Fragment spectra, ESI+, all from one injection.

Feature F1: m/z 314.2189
peaks = [(149.060, 100, "C9H9O2+ loss of C4H23NO5"), (103.075, 19, "C5H11O2+ from *CCOCCOC"), (105.034, 15, "C7H5O+"), (59.050, 15, "C3H7O+"), (89.060, 14, "C4H9O2+"), (133.086, 9, "C6H13O3+ loss of C7H19NO4"), (297.190, 9, "C13H29O7+ loss of NH3"), (147.101, 5, "C7H15O3+ from *CCOCCOCCOC"), (151.039, 5), (177.112, 2), (95.049, 2), (123.042, 2), (151.075, 2), (81.070, 1), (125.059, 1), (99.044, 1), (71.049, 1), (125.096, 1), (169.134, 1), (298.194, 1), (109.065, 1), (209.117, 1), (107.085, 1)]
-> [M+NH4]+ of C13H28O7, probably hexaethylene glycol monomethyl ether, COCCOCCOCCOCCOCCOCCO. RT = 1.9 min.
Ranked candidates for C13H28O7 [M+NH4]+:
  hexaethylene glycol monomethyl ether, COCCOCCOCCOCCOCCOCCO, p=0.72
  not listed, p=0.28

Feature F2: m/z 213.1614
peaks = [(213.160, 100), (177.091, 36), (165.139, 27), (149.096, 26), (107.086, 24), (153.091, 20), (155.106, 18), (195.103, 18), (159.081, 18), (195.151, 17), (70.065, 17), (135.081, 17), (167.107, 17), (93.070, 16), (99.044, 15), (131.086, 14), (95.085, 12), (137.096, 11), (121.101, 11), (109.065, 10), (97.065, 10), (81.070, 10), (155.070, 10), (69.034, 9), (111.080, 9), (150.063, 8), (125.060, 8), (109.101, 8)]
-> Possibly a dimer of the ion at 107.086. Losses from the precursor: H2O to 195.151. Fragments with one fitting formula: 165.139 C10H17N2+, 121.101 C9H13+, 109.101 C8H13+, 107.086 C8H11+, 95.085 C7H11+, 93.070 C7H9+, 81.070 C6H9+, 70.065 C4H8N+. Possible markers: 70.065 (proline immonium). No confident formula. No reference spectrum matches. RT = 1.9 min

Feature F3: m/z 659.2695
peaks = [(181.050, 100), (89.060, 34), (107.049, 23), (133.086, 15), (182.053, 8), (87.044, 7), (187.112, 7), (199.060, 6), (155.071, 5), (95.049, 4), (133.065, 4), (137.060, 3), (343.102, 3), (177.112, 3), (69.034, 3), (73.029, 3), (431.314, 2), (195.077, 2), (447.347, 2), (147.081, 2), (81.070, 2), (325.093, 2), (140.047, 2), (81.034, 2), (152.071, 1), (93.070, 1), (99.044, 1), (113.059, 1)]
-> Fragments with one fitting formula: 89.060 C4H9O2+, 87.044 C4H7O2+. Possible markers: 89.060 (polyethylene glycol unit). No confident formula. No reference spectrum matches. RT = 2.6 min

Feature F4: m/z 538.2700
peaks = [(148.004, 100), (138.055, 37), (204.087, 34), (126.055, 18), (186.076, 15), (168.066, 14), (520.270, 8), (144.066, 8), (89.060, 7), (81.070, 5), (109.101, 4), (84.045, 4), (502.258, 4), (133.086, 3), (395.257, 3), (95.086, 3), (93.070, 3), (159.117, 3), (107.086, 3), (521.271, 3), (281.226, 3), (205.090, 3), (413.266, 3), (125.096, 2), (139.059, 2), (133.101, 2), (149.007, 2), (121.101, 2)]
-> Fragments with one fitting formula: 144.066 C6H10NO3+, 89.060 C4H9O2+. No confident formula. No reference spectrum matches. RT = 2.7 min

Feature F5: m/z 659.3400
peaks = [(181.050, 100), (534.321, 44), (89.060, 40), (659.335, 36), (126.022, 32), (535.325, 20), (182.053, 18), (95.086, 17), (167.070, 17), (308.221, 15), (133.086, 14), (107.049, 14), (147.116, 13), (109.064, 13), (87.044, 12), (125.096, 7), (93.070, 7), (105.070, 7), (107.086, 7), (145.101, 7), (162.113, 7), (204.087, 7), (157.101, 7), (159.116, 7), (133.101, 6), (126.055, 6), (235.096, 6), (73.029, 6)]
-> Fragments with one fitting formula: 157.101 C12H13+, 147.116 C11H15+, 145.101 C11H13+, 133.101 C10H13+, 107.086 C8H11+, 105.070 C8H9+, 95.086 C7H11+, 93.070 C7H9+, 89.060 C4H9O2+, 87.044 C4H7O2+, 73.029 C3H5O2+. Possible markers: 89.060 (polyethylene glycol unit). No confident formula. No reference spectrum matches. RT = 2.7 min

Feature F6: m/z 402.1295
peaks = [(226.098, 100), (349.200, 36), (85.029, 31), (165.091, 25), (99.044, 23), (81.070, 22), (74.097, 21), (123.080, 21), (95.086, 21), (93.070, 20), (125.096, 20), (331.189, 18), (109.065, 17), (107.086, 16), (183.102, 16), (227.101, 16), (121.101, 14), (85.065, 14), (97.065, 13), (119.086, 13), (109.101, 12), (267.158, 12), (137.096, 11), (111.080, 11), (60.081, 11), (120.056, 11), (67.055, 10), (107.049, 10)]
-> Losses from the precursor: C6H8O6 to 226.098. Fragments with one fitting formula: 121.101 C9H13+, 119.086 C9H11+, 109.101 C8H13+, 107.086 C8H11+, 95.086 C7H11+, 93.070 C7H9+, 85.029 C4H5O2+, 81.070 C6H9+, 74.097 C4H12N+, 67.055 C5H7+, 60.081 C3H10N+. Possible markers: 85.029 (the acylcarnitine marker). No confident formula. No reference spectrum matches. RT = 2.7 min

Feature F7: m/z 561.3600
peaks = [(89.060, 100, "C4H9O2+"), (126.022, 68), (462.267, 68, "C22H40NO9+ loss of C2H13NO3"), (133.086, 57, "C6H13O3+"), (337.252, 36), (125.096, 33, "C8H13O+"), (107.086, 29, "C8H11+"), (73.029, 26, "C3H5O2+"), (463.268, 26), (95.086, 23, "C7H11+"), (87.044, 22, "C4H7O2+"), (109.101, 22, "C8H13+"), (81.070, 21, "C6H9+"), (99.044, 20, "C5H7O2+"), (121.101, 20, "C9H13+"), (177.112, 20, "C8H17O4+"), (105.070, 20, "C8H9+"), (143.107, 20, "C8H15O2+"), (93.070, 19, "C7H9+"), (127.112, 18, "C8H15O+"), (69.034, 18, "C4H5O+"), (85.065, 18, "C5H9O+"), (159.117, 18, "C12H15+"), (480.278, 18, "C22H42NO10+ loss of C2H11NO2"), (319.242, 17), (59.050, 17, "C3H7O+"), (109.065, 17, "C7H9O+"), (123.080, 17, "C8H11O+")]
-> Tentative composition C24H53N2O12+. This ion alone may not settle the call. RT = 2.8 min

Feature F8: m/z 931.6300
peaks = [(464.283, 100), (412.284, 34, "C26H38NO3+"), (126.022, 28), (201.163, 20, "C15H21+"), (430.293, 18), (337.252, 17, "C24H33O+"), (125.096, 8, "C8H13O+"), (161.133, 7, "C12H17+"), (133.101, 7, "C10H13+"), (339.267, 7, "C24H35O+"), (215.181, 6, "C16H23+"), (227.128, 6, "C12H19O4+"), (149.132, 6, "C11H17+"), (245.139, 6, "C12H21O5+"), (362.166, 6, "C12H28NO11+"), (415.235, 6), (208.063, 6), (209.133, 6, "C16H17+"), (107.086, 5, "C8H11+"), (93.070, 5, "C7H9+"), (135.117, 5, "C10H15+"), (319.239, 5, "C19H31N2O2+"), (148.004, 5), (119.086, 5, "C9H11+"), (700.232, 5), (161.992, 5), (89.060, 4), (653.975, 4)]
-> [2M+H]+ of C26H43NO6; probably glycocholic acid, CC(CCC(=O)NCC(=O)O)C1CCC2C3C(O)CC4CC(O)CCC4(C)C3CC(O)C12C or a near isomer. Likely class: Steroids and steroid derivatives. This ion alone may not settle the call. RT = 3.0 min

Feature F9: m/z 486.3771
peaks = [(415.321, 100, "C27H43O3+ loss of H9NO3"), (107.086, 63, "C8H11+"), (95.086, 57, "C7H11+"), (261.042, 54), (397.310, 53, "C27H41O2+ loss of H11NO4"), (81.070, 51, "C6H9+"), (125.096, 51, "C8H13O+"), (93.070, 46, "C7H9+"), (433.332, 45, "C27H45O4+ loss of 2 H2O + NH3"), (99.044, 45, "C5H7O2+"), (109.101, 44, "C8H13+"), (133.101, 41, "C10H13+"), (121.101, 39, "C9H13+"), (74.097, 38, "C4H12N+"), (143.107, 38, "C8H15O2+"), (85.065, 34, "C5H9O+"), (119.085, 32, "C9H11+"), (145.101, 32, "C11H13+"), (123.080, 31, "C8H11O+"), (227.127, 31, "C12H19O4+"), (416.323, 31), (159.118, 30, "C12H15+"), (135.117, 30, "C10H15+"), (165.091, 29, "C10H13O2+"), (128.018, 29), (183.102, 28, "C10H15O3+"), (147.117, 27, "C11H15+"), (467.281, 27)]
-> Tentative composition C27H52NO6+. RT = 3.0 min

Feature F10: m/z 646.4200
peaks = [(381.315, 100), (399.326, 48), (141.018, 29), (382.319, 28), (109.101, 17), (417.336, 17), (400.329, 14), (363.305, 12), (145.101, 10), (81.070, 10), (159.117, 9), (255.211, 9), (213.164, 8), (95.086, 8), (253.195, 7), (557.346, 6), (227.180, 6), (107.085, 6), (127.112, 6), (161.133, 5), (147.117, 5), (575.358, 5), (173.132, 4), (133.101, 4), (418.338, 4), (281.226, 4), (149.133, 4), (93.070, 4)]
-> Likely formula C33H56O11 ([M+NH4]+, ion C33H60NO11+). RT = 3.1 min

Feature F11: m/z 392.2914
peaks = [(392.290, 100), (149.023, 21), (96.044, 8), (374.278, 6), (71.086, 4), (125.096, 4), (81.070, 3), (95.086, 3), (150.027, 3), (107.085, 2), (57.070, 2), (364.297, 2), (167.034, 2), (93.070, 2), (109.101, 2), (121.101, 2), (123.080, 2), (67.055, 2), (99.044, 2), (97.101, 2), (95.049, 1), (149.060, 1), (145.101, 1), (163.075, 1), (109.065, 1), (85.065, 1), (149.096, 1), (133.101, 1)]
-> Losses from the precursor: CO to 364.297. Fragments with one fitting formula: 145.101 C11H13+, 133.101 C10H13+, 121.101 C9H13+, 109.101 C8H13+, 107.085 C8H11+, 97.101 C7H13+, 95.086 C7H11+, 93.070 C7H9+, 81.070 C6H9+, 71.086 C5H11+, 67.055 C5H7+, 57.070 C4H9+. No confident formula. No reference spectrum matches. RT = 3.2 min

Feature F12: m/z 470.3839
peaks = [(381.316, 100, "C27H41O+ loss of H11NO4"), (399.326, 57, "C27H43O2+ loss of H9NO3"), (227.128, 38, "C12H19O4+"), (417.337, 32, "C27H45O3+ loss of 2 H2O + NH3"), (382.319, 31), (109.101, 20, "C8H13+"), (145.101, 18, "C11H13+"), (400.330, 18), (363.305, 15), (81.070, 12, "C6H9+"), (107.086, 12, "C8H11+"), (159.117, 12, "C12H15+"), (125.096, 11, "C8H13O+"), (95.086, 11, "C7H11+"), (418.340, 11), (253.195, 11, "C19H25+"), (135.117, 11, "C10H15+"), (163.112, 10, "C11H15O+"), (255.211, 9, "C19H27+"), (245.138, 8, "C12H21O5+"), (121.101, 8, "C9H13+"), (227.179, 8, "C17H23+"), (213.164, 8, "C16H21+"), (97.101, 8, "C7H13+"), (93.070, 7, "C7H9+"), (140.068, 7), (119.086, 7, "C9H11+"), (147.117, 7, "C11H15+")]
-> [M+NH4]+ of C27H48O5; probably 5beta-Bufol, CC(CCCC(C)(O)CO)C1CCC2C3C(O)CC4CC(O)CCC4(C)C3CC(O)C12C or a near isomer. Likely class: Steroids and steroid derivatives. RT = 3.4 min.
Ranked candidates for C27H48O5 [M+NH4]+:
  5beta-Bufol, CC(CCCC(C)(O)CO)C1CCC2C3C(O)CC4CC(O)CCC4(C)C3CC(O)C12C, p=0.42
  5b-Cholestane-3a,7a,12a,24,25-pentol, CC(CCC(O)C(C)(C)O)C1CCC2C3C(O)CC4CC(O)CCC4(C)C3CC(O)C12C, p=0.13
  5b-Cholestane-3a,7a,12a,23R,25-pentol, CC(CC(O)CC(C)(C)O)C1CCC2C3C(O)CC4CC(O)CCC4(C)C3CC(O)C12C, p=0.08
  5beta-cholestane-3alpha,7alpha,12alpha,24,26-pentol, CC(CO)C(O)CCC(C)C1CCC2C3C(O)CC4CC(O)CCC4(C)C3CC(O)C12C, p=0.04
  not listed, p=0.33

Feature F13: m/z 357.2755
peaks = [(278.248, 100, "C18H32NO+ loss of CH5NO3"), (339.265, 82, "C19H35N2O3+ loss of H2O"), (128.143, 65, "C8H18N+"), (321.254, 60, "C19H33N2O2+ loss of 2 H2O"), (158.118, 42, "C8H16NO2+ loss of C11H21NO2"), (140.107, 34, "C8H14NO+"), (85.029, 31, "C4H5O2+"), (95.086, 24, "C7H11+"), (322.238, 22, "C19H32NO3+ loss of H2O + NH3"), (141.128, 19, "C9H17O+"), (81.070, 18, "C6H9+"), (340.266, 18), (296.258, 17, "C18H34NO2+ loss of CH3NO2"), (279.231, 15, "C18H31O2+ loss of CH6N2O2"), (97.101, 14, "C7H13+"), (357.277, 14, "C19H37N2O4+ precursor"), (279.253, 14), (71.086, 13, "C5H11+"), (183.138, 13, "C11H19O2+ loss of C8H18N2O2"), (57.070, 11, "C4H9+"), (109.101, 11, "C8H13+"), (69.070, 11, "C5H9+"), (123.081, 10, "C8H11O+"), (121.101, 10, "C9H13+"), (189.112, 10, "C9H17O4+ loss of C10H20N2"), (201.124, 10, "C9H17N2O3+ loss of C10H20O"), (67.055, 10, "C5H7+"), (93.070, 9, "C7H9+")]
-> Tentative composition C19H37N2O4+. RT = 3.5 min

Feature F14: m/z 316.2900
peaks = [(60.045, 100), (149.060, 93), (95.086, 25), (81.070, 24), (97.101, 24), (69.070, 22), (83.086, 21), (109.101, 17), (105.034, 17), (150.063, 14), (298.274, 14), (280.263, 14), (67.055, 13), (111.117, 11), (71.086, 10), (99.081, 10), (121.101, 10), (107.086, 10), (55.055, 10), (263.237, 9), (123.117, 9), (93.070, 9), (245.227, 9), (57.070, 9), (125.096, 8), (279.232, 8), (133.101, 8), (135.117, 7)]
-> Fragments with one fitting formula: 111.117 C8H15+, 109.101 C8H13+, 107.086 C8H11+, 97.101 C7H13+, 95.086 C7H11+, 93.070 C7H9+, 83.086 C6H11+, 81.070 C6H9+, 71.086 C5H11+, 69.070 C5H9+, 67.055 C5H7+, 60.045 C2H6NO+, 57.070 C4H9+, 55.055 C4H7+. No confident formula. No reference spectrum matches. RT = 3.6 min

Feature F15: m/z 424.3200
peaks = [(311.258, 100, "C20H34NNa+•"), (114.066, 57), (165.091, 38, "C10H13O2+"), (95.086, 30, "C7H11+"), (81.070, 25, "C6H9+"), (57.034, 23, "C3H5O+"), (109.101, 22, "C8H13+"), (121.101, 21, "C9H13+"), (107.086, 19, "C8H11+"), (312.261, 19), (69.070, 18, "C5H9+"), (93.070, 16, "C7H9+"), (83.086, 15, "C6H11+"), (67.055, 15, "C5H7+"), (89.060, 14), (99.081, 12, "C6H11O+"), (149.096, 11, "C10H13O+"), (392.290, 11, "C25H39NNaO+ loss of CH4O"), (59.050, 11, "C3H7O+"), (157.123, 11, "C9H17O2+"), (133.101, 10, "C10H13+"), (119.086, 10, "C9H11+"), (125.096, 10, "C8H13O+"), (97.101, 9, "C7H13+"), (123.081, 9, "C8H11O+"), (123.117, 9, "C9H15+"), (135.117, 9, "C10H15+"), (135.081, 9, "C9H11O+")]
-> Tentative composition C26H43NNaO2+. This ion alone may not settle the call. RT = 3.6 min

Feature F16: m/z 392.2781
peaks = [(85.029, 100, "C4H5O2+"), (96.045, 86, "C5H6NO+"), (358.231, 34), (93.070, 30, "C7H9+"), (83.086, 25, "C6H11+"), (81.070, 22, "C6H9+"), (95.086, 21, "C7H11+"), (69.070, 21, "C5H9+"), (57.070, 19, "C4H9+"), (89.060, 16), (109.101, 16, "C8H13+"), (107.086, 16, "C8H11+"), (125.096, 16, "C8H13O+"), (91.054, 13, "C7H7+"), (214.115, 13), (60.081, 13, "C3H10N+"), (71.086, 13, "C5H11+"), (127.112, 13, "C8H15O+"), (353.201, 12), (121.101, 12, "C9H13+"), (335.147, 12), (67.055, 12, "C5H7+"), (137.060, 11, "C8H9O2+"), (175.097, 11, "C8H15O4+"), (55.055, 11, "C4H7+"), (202.152, 11), (97.101, 11, "C7H13+"), (99.044, 10, "C5H7O2+")]
-> Tentative composition C23H38NO4+. RT = 3.8 min

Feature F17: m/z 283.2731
peaks = [(240.269, 100, "C16H34N+ loss of HNCO"), (241.272, 21), (83.086, 13, "C6H11+"), (69.070, 12, "C5H9+"), (57.070, 10, "C4H9+"), (97.101, 9, "C7H13+ loss of C10H22N2O"), (71.086, 7, "C5H11+"), (89.060, 7), (55.055, 6, "C4H7+"), (242.284, 5), (133.086, 4), (85.101, 4), (81.070, 4), (95.086, 3), (135.117, 3), (111.117, 3), (283.274, 3, "C17H35N2O+ precursor"), (109.101, 2), (121.101, 2), (107.086, 2), (149.133, 2), (247.243, 2), (239.150, 1), (67.055, 1), (242.248, 1), (97.065, 1), (163.148, 1), (98.105, 1)]
-> Likely formula C17H34N2O ([M+H]+, ion C17H35N2O+). RT = 4.7 min.
Ranked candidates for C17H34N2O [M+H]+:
  [(Z)-hexadec-7-enyl]urea, CCCCCCCCC=CCCCCCCNC(N)=O, p=0.44
  not listed, p=0.56

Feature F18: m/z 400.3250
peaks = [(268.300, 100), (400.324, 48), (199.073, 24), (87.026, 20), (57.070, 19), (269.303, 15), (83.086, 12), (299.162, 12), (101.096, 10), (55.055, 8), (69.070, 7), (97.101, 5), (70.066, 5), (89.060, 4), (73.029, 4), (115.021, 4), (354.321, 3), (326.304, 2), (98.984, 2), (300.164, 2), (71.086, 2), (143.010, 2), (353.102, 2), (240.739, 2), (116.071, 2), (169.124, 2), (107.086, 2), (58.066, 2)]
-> Tentative formulas, best first: C23H46NO2S+, score 0.77. If right, neutral C23H45NO2S, [M+H]+. Under C23H46NO2S+: assigned ions: 268.300 C18H38N+, 115.021 C5H7OS+, 101.096 C6H13O+, 97.101 C7H13+, 87.026 C4H7S+, 83.086 C6H11+, 73.029 C3H5O2+, 70.066 C4H8N+, 69.070 C5H9+, 57.070 C4H9+, 55.055 C4H7+. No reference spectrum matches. RT = 6.1 min

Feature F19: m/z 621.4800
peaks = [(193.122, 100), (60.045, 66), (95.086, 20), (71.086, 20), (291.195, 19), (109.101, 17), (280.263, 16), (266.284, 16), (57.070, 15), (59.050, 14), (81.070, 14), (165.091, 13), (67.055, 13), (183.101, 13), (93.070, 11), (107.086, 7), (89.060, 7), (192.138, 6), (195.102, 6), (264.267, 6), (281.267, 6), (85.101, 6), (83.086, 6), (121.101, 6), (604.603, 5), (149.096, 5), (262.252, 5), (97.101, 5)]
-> Fragments with one fitting formula: 121.101 C9H13+, 109.101 C8H13+, 107.086 C8H11+, 97.101 C7H13+, 95.086 C7H11+, 93.070 C7H9+, 89.060 C4H9O2+, 85.101 C6H13+, 83.086 C6H11+, 81.070 C6H9+, 71.086 C5H11+, 67.055 C5H7+, 60.045 C2H6NO+, 59.050 C3H7O+, 57.070 C4H9+. No confident formula. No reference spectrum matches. RT = 6.1 min

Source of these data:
Sample origin: Homo sapiens
MS platform: Q Exactive
Study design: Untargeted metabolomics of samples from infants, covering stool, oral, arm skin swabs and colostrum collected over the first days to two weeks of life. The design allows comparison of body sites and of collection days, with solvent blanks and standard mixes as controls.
Material: feces
Extract: ethanol-water (9:1)
Time: day 4
Method: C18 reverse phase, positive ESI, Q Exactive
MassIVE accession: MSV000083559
